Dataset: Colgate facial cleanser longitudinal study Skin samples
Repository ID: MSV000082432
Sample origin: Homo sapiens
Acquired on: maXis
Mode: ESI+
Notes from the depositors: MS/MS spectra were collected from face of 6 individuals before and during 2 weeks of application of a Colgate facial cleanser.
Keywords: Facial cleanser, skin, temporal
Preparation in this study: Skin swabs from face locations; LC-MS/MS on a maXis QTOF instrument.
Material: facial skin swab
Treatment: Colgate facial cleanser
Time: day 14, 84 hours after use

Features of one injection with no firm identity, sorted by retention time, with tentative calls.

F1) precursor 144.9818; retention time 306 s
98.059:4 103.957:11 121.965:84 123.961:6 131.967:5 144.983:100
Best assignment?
Likely inorganic or metal-containing ion. Estimated probability 0.80.

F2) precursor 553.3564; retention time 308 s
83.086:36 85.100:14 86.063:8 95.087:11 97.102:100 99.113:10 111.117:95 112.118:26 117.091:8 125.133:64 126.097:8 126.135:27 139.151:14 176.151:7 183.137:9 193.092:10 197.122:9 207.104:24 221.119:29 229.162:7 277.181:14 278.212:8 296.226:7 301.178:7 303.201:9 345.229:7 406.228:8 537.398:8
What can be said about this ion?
Fragments with one fitting formula: 125.133 C9H17+, 111.117 C8H15+, 97.102 C7H13+, 85.100 C6H13+, 83.086 C6H11+. No confident formula. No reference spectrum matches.

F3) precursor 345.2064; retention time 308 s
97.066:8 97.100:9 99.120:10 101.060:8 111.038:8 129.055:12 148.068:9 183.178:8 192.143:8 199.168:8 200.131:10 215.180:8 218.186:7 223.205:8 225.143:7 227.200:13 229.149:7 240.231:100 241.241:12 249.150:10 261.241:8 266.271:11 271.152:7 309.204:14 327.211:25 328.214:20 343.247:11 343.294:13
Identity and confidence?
Ion formula probably C21H29O4+. This scan alone may not settle the call. Much of the strong signal is not assigned to this ion.

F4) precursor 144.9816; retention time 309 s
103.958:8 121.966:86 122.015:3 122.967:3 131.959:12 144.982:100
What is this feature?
Likely inorganic or metal-containing ion. Estimated probability 0.80.

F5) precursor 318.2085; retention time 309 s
81.072:8 83.085:9[C6H11+] 95.085:9[C7H11+] 97.101:100[C7H13+] 99.115:11 104.070:7[C4H10NO2+] 111.115:58[C8H15+] 112.117:9 113.131:10[C8H17+] 123.075:7 126.131:6 191.182:13 207.182:12 209.187:10 212.239:6 223.171:6[C14H23O2+ loss of C2H9NOS] 225.150:9 236.164:6[C14H22NO2+ loss of C2H10OS] 262.222:6 263.197:6 277.184:8[C14H29O3S+ loss of C2H3N] 280.262:7 283.282:6 295.188:11 298.269:14 300.287:12 301.213:6 316.281:14
What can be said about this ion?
Ion formula probably C16H32NO3S+. Estimated probability 0.65.

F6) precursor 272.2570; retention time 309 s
96.081:3 122.102:3 125.093:3 163.150:2 180.177:4 183.174:4[C12H23O+ loss of C4H11NO] 211.211:3 224.233:14 226.180:7 236.235:5[C16H30N+ loss of 2 H2O] 237.225:3 238.241:2 254.247:100[C16H32NO+ loss of H2O] 255.194:2 255.251:16 272.258:15[C16H34NO2+ precursor]
What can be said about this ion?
Likely formula C16H33NO2 ([M+H]+, ion C16H34NO2+). This scan alone may not settle the call. Estimated probability 0.90.

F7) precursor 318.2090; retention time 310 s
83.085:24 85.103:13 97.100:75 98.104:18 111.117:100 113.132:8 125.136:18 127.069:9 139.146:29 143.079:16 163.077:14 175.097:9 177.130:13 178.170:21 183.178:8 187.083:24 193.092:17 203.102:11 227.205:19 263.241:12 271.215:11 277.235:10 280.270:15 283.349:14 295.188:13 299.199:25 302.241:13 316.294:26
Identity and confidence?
Likely formula C16H31NO3S ([M+H]+, ion C16H32NO3S+).

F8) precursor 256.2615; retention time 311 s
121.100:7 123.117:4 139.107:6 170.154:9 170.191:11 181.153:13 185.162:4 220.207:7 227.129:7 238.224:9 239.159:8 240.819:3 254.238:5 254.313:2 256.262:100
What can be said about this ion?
No confident formula. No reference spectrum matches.

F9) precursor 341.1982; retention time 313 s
85.099:3 99.117:9[C7H15+] 107.070:100[C4H11O3+] 108.075:6 124.990:2 135.109:3 147.081:2 161.141:5 163.072:3 175.106:4 180.105:4 187.027:28[C4H11O6S+] 188.029:5 199.207:3 201.152:4 205.045:3 225.143:3 225.186:3 239.142:4 240.233:34 261.241:19[C15H33O3+ loss of SO3] 262.247:9 263.249:3 277.211:3 299.155:3 325.274:3 341.198:7[C15H33O6S+ precursor]
What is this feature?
[M+H]+ of C15H32O6S; a weak lead is 2-(2-undecoxyethoxy)ethyl hydrogen sulfate, CCCCCCCCCCCOCCOCCOS(=O)(=O)O or something close to it. Class: Organic sulfuric acids and derivatives. This scan alone may not settle the call. Estimated probability 0.62.
Possible structures for C15H32O6S [M+H]+ (probability): 2-(2-undecoxyethoxy)ethyl hydrogen sulfate, CCCCCCCCCCCOCCOCCOS(=O)(=O)O (0.62); something else (0.38)

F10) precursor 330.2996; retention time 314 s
83.048:7[C5H7O+] 95.086:6[C7H11+] 101.057:7 104.071:9[C4H10NO2+] 111.050:11 143.107:5[C8H15O2+] 149.058:15 185.149:5 188.137:8 199.093:9 211.214:7 222.967:7 228.220:5 237.219:6[C16H29O+ loss of C3H11NO2] 240.978:5 250.248:4 253.010:5 262.251:6[C18H32N+ loss of CH8O3] 264.265:20 292.261:20 293.269:5 294.278:100[C19H36NO+ loss of 2 H2O] 295.218:5 295.282:17 312.248:6 312.287:25[C19H38NO2+ loss of H2O] 313.290:5 330.295:38
What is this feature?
Likely formula C19H39NO3 ([M+H]+, ion C19H40NO3+). Estimated probability 0.88.

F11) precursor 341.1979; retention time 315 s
89.059:4 99.112:3 107.071:100[C4H11O3+] 108.070:7 163.071:3 165.085:2 187.027:24[C4H11O6S+] 205.029:2 240.232:21 261.243:22[C15H33O3+ loss of SO3] 262.244:6 275.204:3 305.207:3 334.165:3 339.151:3
What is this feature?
[M+H]+ of C15H32O6S; a weak lead is 2-(2-undecoxyethoxy)ethyl hydrogen sulfate, CCCCCCCCCCCOCCOCCOS(=O)(=O)O or something close to it. Class: Organic sulfuric acids and derivatives. Estimated probability 0.58.
Possible structures for C15H32O6S [M+H]+ (probability): 2-(2-undecoxyethoxy)ethyl hydrogen sulfate, CCCCCCCCCCCOCCOCCOS(=O)(=O)O (0.58); something else (0.42)

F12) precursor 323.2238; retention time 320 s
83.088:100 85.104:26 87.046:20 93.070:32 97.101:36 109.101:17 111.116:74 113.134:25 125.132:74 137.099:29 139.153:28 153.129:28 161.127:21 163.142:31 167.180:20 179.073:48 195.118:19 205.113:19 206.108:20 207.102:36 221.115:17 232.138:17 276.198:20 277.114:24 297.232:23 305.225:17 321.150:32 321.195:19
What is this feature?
Fragments with one fitting formula: 167.180 C12H23+, 125.132 C9H17+, 111.116 C8H15+, 109.101 C8H13+, 97.101 C7H13+, 93.070 C7H9+. No confident formula. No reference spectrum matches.

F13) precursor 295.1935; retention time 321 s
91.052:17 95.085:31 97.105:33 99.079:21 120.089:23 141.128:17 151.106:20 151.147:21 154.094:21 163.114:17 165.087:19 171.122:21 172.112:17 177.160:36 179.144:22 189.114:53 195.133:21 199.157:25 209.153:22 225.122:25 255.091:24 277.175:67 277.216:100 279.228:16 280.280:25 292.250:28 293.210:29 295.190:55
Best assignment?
Fragments with one fitting formula: 172.112 C12H14N+, 95.085 C7H11+. No confident formula. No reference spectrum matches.

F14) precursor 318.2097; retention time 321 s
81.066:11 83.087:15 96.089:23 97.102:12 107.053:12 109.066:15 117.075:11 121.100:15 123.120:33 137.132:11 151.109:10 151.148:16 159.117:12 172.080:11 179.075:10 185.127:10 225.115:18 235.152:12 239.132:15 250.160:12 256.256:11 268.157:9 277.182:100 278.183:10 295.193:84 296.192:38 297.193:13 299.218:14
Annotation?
Ion formula probably C16H32NO3S+. This scan alone may not settle the call. Much of the strong signal is not assigned to this ion.

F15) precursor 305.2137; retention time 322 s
83.087:20 85.098:11 97.101:25[C7H13+] 98.105:9 107.088:15 111.116:100[C8H15+] 123.117:12[C9H15+] 126.127:16 139.151:9 140.148:10 141.161:7 151.039:12 151.094:9 165.055:35 176.150:6 179.073:22[C7H15O3S+] 193.088:36[C8H17O3S+] 207.106:16 211.103:9 221.121:8[C10H21O3S+ loss of C6H12] 222.121:14 235.135:12[C11H23O3S+ loss of C5H10] 239.128:9 244.206:12 268.237:13 271.181:7 272.173:12 305.211:17[C16H33O3S+ precursor]
What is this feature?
Ion formula probably C16H33O3S+. This scan alone may not settle the call. Estimated probability 0.77.

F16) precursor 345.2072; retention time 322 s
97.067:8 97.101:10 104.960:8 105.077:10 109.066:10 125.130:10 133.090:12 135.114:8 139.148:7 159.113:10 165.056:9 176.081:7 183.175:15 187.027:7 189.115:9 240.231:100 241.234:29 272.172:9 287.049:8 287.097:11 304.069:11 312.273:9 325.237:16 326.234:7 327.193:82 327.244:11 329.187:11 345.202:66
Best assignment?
Ion formula C21H29O4+; adduct and structure open. This scan alone may not settle the call.

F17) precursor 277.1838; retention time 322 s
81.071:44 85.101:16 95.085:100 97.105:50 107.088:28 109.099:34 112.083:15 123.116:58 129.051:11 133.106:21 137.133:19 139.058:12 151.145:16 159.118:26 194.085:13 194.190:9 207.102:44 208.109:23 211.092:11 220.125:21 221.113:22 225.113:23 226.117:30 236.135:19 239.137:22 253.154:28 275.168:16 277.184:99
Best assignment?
Ion formula probably C14H29O3S+. This scan alone may not settle the call.

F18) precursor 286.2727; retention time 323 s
95.085:2 197.185:3 238.252:9[C16H32N+ loss of CH4O2] 240.234:3 250.254:3 268.263:100[C17H34NO+ loss of H2O] 269.265:18 286.274:10[C17H36NO2+ precursor]
Best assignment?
[M+H]+ of C17H35NO2; a weak lead is 1-aminoheptadec-3-ene-1,2-diol, CCCCCCCCCCCCCC=CC(O)C(N)O or something close to it. Estimated probability 0.52.

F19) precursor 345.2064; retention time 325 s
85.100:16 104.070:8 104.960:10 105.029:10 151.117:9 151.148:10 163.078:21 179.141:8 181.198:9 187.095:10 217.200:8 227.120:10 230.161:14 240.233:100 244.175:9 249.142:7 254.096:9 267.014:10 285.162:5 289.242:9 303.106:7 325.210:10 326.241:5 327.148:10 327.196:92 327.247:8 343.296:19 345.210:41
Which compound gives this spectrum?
Ion formula probably C21H29O4+.
